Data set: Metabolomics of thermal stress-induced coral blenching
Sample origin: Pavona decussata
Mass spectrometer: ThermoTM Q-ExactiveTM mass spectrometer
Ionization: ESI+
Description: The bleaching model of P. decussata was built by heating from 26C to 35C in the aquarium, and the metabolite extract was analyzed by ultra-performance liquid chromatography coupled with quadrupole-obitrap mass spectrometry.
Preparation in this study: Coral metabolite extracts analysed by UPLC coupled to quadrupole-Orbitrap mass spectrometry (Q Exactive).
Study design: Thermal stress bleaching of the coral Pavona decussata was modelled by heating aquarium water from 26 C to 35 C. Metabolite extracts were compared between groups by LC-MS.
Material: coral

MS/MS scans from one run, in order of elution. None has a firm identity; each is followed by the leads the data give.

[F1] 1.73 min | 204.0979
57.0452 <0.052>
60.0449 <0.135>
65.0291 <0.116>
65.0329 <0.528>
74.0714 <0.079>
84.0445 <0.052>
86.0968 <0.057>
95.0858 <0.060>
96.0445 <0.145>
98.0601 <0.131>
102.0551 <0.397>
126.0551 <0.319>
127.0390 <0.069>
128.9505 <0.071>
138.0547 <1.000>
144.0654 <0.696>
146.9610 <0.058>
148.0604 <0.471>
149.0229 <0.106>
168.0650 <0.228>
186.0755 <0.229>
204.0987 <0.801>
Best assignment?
C7H14N3O4+; most likely C7H13N3O4 as [M+H]+. No structure assigned. (p = 0.72).
Annotated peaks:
204.0987: precursor
148.0604: C5H10NO4+
144.0654: C6H10NO3+
127.0390: C6H7O3+
126.0551: C6H8NO2+
102.0551: C4H8NO2+
98.0601: C5H8NO+
96.0445: C5H6NO+
86.0968: C5H12N+
84.0445: C4H6NO+
60.0449: C2H6NO+
57.0452: C2H5N2+

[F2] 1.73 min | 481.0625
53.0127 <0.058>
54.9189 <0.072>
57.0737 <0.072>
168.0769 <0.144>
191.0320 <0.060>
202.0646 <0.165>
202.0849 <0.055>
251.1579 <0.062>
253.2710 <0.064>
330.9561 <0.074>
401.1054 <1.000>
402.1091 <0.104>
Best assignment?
Neutral losses: SO3 to 401.1054. Low-mass fragments fit 168.0769 C7H10N3O2+.

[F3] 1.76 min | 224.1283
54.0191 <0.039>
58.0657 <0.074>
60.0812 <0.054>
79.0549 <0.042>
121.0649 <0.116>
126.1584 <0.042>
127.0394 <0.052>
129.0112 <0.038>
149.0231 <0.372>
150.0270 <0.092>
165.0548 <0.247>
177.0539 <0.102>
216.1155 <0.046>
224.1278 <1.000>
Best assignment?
Ion formula probably C12H18NO3+. The call may need more than this one scan.

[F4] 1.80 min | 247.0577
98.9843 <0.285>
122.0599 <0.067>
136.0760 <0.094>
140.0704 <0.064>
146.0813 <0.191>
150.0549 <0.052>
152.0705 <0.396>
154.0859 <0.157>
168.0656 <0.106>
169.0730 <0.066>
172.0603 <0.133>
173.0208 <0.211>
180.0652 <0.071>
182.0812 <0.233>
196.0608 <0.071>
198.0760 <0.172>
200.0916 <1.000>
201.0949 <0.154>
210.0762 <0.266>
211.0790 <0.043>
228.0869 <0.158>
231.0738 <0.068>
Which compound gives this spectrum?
Composition C6H16O8P+; not identified further. A better scan would help confirm this.

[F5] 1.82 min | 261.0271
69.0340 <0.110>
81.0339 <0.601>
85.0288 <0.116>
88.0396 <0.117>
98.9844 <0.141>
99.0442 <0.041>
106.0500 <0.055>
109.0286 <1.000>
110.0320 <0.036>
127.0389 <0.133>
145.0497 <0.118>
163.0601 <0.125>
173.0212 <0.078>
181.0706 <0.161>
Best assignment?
Formula candidates: C9H10ClN2O5+ (82% of fragment height). Neutral losses: SO3 to 181.0706. Low-mass fragments fit 127.0389 C6H7O3+, 109.0286 C6H5O2+, 106.0500 C3H8NO3+, 88.0396 C3H6NO2+, 85.0288 C4H5O2+, 81.0339 C5H5O+, 69.0340 C4H5O+.

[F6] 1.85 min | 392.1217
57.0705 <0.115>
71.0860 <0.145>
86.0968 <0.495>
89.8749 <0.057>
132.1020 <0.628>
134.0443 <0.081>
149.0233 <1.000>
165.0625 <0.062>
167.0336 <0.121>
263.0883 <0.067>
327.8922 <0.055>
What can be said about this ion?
Low-mass fragments fit 132.1020 C6H14NO2+, 86.0968 C5H12N+, 71.0860 C5H11+, 57.0705 C4H9+. Possible markers: 86.0968 (leucine or isoleucine immonium).

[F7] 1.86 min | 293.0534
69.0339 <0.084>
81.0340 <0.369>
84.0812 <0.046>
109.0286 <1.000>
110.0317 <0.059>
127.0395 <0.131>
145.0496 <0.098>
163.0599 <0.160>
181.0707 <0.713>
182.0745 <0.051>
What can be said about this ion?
Formula candidates: C7H17O10S+ (80% of fragment height); C9H14N2O7P+ (87% of fragment height); C10H14ClN2O6+ (87% of fragment height). Low-mass fragments fit 127.0395 C6H7O3+, 109.0286 C6H5O2+, 81.0340 C5H5O+, 69.0339 C4H5O+.

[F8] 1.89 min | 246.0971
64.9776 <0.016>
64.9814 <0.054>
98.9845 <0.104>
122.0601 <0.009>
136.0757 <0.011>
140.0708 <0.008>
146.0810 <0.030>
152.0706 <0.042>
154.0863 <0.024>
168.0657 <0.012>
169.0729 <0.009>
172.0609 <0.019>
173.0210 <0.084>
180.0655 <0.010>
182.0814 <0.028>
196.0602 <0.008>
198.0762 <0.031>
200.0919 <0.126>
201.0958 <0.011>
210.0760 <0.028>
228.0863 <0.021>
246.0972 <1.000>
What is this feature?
C10H16NO6+; most likely C10H15NO6 as [M+H]+. No structure assigned. (p = 0.74).
Annotated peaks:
246.0972: precursor
228.0863: C10H14NO5+
210.0760: C10H12NO4+
200.0919: C9H14NO4+
198.0762: C9H12NO4+
196.0602: C9H10NO4+
182.0814: C9H12NO3+
180.0655: C9H10NO3+
172.0609: C7H10NO4+
168.0657: C8H10NO3+
154.0863: C8H12NO2+
152.0706: C8H10NO2+
146.0810: C6H12NO3+
140.0708: C7H10NO2+
136.0757: C8H10NO+
122.0601: C7H8NO+
Ranked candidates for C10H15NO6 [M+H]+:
Mycosporine glycine, COC1=C(NCC(=O)O)CC(O)(CO)CC1=O, p=45%
none of these, p=55%

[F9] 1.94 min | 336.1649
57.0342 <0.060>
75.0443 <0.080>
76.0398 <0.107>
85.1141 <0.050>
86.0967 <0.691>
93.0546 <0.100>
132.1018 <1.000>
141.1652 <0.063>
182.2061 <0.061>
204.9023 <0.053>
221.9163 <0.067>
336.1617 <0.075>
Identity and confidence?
Formula candidates: C14H26NO8+ (65% of fragment height). If C14H26NO8+: assigned ions: 93.0546 C3H9O3+, 75.0443 C3H7O2+, 57.0342 C3H5O+.

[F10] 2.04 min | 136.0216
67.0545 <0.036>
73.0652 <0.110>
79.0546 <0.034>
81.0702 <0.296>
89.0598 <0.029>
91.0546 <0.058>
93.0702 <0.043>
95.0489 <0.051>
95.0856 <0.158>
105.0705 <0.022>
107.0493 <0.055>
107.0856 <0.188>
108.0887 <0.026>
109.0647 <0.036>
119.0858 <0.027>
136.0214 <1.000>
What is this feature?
No annotation.

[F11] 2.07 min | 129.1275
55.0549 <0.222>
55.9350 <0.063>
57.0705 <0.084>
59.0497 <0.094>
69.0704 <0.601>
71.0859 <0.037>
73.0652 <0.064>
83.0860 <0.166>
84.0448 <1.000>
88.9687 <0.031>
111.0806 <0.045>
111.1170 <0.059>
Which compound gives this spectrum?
C8H17O+; most likely C8H16O as [M+H]+. No structure assigned. Some main peaks are unassigned, so the spectrum may be mixed.

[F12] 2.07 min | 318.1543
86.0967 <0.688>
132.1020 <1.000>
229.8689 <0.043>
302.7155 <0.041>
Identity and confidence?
Ion formula probably C14H24NO7+. Class: Carboxylic acids and derivatives. (p = 0.88).
Annotated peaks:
132.1020: C6H14NO2+
86.0967: C5H12N+

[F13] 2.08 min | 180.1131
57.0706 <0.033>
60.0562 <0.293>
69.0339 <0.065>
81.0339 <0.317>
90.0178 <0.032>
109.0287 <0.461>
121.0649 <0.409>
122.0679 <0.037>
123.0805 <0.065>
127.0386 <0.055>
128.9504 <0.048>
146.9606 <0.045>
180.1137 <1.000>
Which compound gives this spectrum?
C9H14N3O+; most likely C9H13N3O as [M+H]+. No structure assigned. (p = 0.76).
Annotated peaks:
180.1137: precursor
123.0805: C8H11O+
121.0649: C8H9O+
81.0339: C5H5O+
69.0339: C4H5O+
57.0706: C4H9+

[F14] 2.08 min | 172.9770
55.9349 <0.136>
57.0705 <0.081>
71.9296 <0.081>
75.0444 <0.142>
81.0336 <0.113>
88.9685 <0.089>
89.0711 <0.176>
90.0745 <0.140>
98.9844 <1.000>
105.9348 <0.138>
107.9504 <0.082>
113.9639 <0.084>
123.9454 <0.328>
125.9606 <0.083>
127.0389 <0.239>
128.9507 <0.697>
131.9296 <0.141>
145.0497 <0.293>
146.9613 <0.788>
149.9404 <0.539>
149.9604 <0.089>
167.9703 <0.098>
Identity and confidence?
Reads as inorganic or metal-containing ion. (p = 0.80)

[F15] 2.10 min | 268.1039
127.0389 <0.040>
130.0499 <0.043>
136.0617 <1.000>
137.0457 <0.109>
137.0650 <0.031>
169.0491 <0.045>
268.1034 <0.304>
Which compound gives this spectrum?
Likely Adenosine, Nc1ncnc2c1ncn2C1OC(CO)C(O)C1O (C10H13N5O4, [M+H]+). (p = 0.79).
Annotated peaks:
268.1034: precursor
137.0457: C5H5N4O+
136.0617: C5H6N5+ protonated adenine
130.0499: C5H8NO3+
127.0389: C6H7O3+
Ranked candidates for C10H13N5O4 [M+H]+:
Adenosine, Nc1ncnc2c1ncn2C1OC(CO)C(O)C1O, p=79%
none of these, p=21%

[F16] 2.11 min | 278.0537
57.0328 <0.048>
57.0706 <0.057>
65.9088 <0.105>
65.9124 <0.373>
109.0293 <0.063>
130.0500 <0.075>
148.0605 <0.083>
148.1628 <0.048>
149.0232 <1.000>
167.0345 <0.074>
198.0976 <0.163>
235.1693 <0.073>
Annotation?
Neutral losses: SO3 to 198.0976. Low-mass fragments fit 130.0500 C5H8NO3+, 57.0706 C4H9+.

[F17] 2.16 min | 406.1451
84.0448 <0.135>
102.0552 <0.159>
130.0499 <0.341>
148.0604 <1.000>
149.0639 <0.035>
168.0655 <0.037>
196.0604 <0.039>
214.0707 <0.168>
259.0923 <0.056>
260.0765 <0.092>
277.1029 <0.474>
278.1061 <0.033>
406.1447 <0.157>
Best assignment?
Tentatively H-gamma-Glu-gamma-Glu-Glu-OH, NC(CCC(=O)NC(CCC(=O)NC(CCC(=O)O)C(=O)O)C(=O)O)C(=O)O (C15H23N3O10, [M+H]+). Class: Carboxylic acids and derivatives. (p = 0.56).
Annotated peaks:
406.1447: precursor
277.1029: C10H17N2O7+
260.0765: C10H14NO7+
259.0923: C10H15N2O6+
214.0707: C9H12NO5+
148.0604: C5H10NO4+
130.0499: C5H8NO3+
102.0552: C4H8NO2+
84.0448: C4H6NO+
Ranked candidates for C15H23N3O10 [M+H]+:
H-gamma-Glu-gamma-Glu-Glu-OH, NC(CCC(=O)NC(CCC(=O)NC(CCC(=O)O)C(=O)O)C(=O)O)C(=O)O, p=56%
H-Glu-Glu-Glu-OH, NC(CCC(=O)O)C(=O)NC(CCC(=O)O)C(=O)NC(CCC(=O)O)C(=O)O, p=6%
NC(CCC(=O)NC(CCC(=O)O)C(=O)NC(CCC(=O)O)C(=O)O)C(=O)O, p=5%
NC(CCC(=O)O)C(=O)NC(CCC(=O)NC(CCC(=O)O)C(=O)O)C(=O)O, p=3%
none of these, p=30%

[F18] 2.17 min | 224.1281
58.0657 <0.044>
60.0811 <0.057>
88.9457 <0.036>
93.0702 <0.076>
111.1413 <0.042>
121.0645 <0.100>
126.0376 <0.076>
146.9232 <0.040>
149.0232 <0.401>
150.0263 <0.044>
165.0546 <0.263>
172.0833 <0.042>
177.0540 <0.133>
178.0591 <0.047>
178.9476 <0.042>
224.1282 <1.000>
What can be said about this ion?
Ion formula probably C12H18NO3+. The call may need more than this one scan.

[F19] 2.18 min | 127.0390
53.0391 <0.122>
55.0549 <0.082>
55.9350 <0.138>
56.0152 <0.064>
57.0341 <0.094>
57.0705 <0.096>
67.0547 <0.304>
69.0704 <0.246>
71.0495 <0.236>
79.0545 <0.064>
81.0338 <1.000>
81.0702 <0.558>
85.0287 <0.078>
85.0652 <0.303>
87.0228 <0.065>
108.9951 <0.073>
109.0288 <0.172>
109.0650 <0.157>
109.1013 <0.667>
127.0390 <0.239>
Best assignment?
Ion formula probably C6H7O3+.

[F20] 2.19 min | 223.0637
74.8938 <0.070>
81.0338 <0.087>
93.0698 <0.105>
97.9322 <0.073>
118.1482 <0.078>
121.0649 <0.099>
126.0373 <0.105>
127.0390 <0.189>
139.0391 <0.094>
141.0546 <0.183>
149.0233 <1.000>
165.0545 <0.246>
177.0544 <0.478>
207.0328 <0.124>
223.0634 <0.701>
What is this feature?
Low-mass fragments fit 121.0649 C8H9O+, 93.0698 C7H9+, 81.0338 C5H5O+.

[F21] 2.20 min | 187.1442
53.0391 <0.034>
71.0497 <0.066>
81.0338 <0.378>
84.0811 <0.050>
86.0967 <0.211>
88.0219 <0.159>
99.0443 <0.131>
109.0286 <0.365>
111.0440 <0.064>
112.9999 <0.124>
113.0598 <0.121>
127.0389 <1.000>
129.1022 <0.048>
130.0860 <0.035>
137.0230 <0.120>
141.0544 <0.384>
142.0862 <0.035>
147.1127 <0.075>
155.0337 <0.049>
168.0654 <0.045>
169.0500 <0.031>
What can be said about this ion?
Ion formula probably C9H19N2O2+. The call may need more than this one scan. Some main peaks are unassigned, so the spectrum may be mixed.

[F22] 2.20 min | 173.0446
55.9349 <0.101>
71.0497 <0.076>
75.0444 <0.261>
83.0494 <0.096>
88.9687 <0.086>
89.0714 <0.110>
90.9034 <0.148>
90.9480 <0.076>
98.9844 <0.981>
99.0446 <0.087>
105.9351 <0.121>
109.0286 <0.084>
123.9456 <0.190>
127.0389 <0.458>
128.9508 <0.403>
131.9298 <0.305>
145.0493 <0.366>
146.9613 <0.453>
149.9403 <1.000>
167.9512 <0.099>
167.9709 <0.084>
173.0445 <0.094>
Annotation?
Ion formula probably C7H9O5+. The call may need more than this one scan. Some main peaks are unassigned, so the spectrum may be mixed.
